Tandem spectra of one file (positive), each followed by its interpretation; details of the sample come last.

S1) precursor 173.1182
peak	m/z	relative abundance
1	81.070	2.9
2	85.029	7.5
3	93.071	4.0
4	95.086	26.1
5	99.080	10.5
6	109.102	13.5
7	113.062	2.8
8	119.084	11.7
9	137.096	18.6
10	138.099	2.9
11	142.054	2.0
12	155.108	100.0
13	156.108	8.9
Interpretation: Neutral losses: H2O to 155.108, 2 H2O to 137.096, CH2O2 + H2O to 109.102. Ion C9H17O3+, likely [M+H]+ of C9H16O3; structure open. A better scan would help confirm this. It comes off at 200 s.

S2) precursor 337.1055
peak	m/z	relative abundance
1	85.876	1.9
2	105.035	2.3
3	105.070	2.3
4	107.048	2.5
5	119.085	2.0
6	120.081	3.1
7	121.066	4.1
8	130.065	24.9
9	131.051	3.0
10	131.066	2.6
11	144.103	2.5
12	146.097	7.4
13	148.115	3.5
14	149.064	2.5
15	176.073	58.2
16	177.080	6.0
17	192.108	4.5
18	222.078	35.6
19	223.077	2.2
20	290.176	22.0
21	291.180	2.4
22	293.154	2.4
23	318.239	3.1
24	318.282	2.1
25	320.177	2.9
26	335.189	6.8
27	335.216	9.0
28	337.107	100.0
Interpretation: Best ion formula, uncertain: C18H18NaO5+. This ion alone may not settle the call. Some main peaks are unassigned, so the spectrum may be mixed. It comes off at 199 s.

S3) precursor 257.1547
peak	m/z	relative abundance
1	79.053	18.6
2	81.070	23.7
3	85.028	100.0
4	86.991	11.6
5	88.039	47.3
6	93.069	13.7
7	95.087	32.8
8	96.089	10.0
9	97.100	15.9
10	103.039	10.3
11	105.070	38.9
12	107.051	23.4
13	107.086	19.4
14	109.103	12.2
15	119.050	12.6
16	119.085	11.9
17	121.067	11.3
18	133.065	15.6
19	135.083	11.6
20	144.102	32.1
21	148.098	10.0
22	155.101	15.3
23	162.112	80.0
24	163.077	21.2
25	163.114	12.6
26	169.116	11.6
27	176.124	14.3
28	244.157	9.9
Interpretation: Best ion formula, uncertain: C17H21O2+. A better scan would help confirm this. It comes off at 202 s.

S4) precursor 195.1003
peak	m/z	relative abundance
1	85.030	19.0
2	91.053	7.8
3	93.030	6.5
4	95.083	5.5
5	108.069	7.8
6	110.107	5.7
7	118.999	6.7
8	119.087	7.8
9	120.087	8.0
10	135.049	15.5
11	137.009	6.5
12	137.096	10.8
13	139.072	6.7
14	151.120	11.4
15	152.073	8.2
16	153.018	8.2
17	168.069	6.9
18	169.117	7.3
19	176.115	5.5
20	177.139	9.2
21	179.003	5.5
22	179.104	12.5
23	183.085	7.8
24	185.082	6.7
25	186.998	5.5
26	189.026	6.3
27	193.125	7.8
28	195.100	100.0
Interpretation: The ion is C9H16NaO3+. This ion alone may not settle the call. It comes off at 200 s.

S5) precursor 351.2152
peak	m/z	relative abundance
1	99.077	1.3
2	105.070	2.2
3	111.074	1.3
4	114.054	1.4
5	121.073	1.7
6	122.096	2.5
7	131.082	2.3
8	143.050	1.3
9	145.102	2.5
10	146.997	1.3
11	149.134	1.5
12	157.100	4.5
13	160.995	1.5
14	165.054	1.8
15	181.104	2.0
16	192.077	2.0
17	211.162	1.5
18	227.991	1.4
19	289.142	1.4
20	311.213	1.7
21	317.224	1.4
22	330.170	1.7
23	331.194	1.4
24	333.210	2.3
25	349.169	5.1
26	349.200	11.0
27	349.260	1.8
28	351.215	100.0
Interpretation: Best ion formula, uncertain: C18H32NaO5+. A better scan would help confirm this. It comes off at 199 s.

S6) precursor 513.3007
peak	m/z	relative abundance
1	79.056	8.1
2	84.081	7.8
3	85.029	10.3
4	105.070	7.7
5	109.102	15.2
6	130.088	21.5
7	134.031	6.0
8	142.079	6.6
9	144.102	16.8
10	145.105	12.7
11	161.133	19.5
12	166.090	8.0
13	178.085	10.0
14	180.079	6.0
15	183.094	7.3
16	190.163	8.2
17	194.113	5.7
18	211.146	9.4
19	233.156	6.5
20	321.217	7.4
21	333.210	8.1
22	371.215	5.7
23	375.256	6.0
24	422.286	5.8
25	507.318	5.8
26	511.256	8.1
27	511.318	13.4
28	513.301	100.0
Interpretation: Small ions: 161.133 C12H17+, 109.102 C8H13+, 85.029 C4H5O2+. It comes off at 202 s.

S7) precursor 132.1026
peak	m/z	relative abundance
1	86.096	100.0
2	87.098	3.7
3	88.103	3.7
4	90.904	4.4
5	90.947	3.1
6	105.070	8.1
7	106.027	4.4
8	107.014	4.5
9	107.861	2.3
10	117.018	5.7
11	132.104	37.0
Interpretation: Neutral losses: CH2O2 to 86.096. Ion C6H14NO2+, likely [M+H]+ of C6H13NO2; structure open. Likely class: Carboxylic acids and derivatives. A better scan would help confirm this. It comes off at 200 s.
Possible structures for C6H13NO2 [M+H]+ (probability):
  Isoleucine, CCC(C)C(N)C(=O)O, p=10%
  butylaminomethyl formate, CCCCNCOC=O, p=3%
  other, p=87%

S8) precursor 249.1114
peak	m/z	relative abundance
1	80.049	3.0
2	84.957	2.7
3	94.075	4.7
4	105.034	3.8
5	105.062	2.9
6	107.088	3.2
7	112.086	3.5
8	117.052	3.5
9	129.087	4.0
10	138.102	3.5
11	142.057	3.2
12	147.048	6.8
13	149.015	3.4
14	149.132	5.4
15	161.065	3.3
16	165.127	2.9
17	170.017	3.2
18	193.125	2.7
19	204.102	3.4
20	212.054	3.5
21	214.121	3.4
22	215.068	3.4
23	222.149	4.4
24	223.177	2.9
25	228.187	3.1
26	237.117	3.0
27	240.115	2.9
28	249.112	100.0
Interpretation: Best ion formula, uncertain: C12H18NaO4+. A better scan would help confirm this. It comes off at 196 s.

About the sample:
Organism: Homo sapiens
Instrument: maXis
Cesarean delivery: Yes
Material: stool
Clinical group: rotavirus vaccine responder
Treatment: antibiotic use: <1 month
Extract: 90% ethanol
Dataset: CMI - UVA Fecal Metabolomics Rotavirus Dataset
Tags: CMI, GNPS, Fecal, Metabolomics
Repository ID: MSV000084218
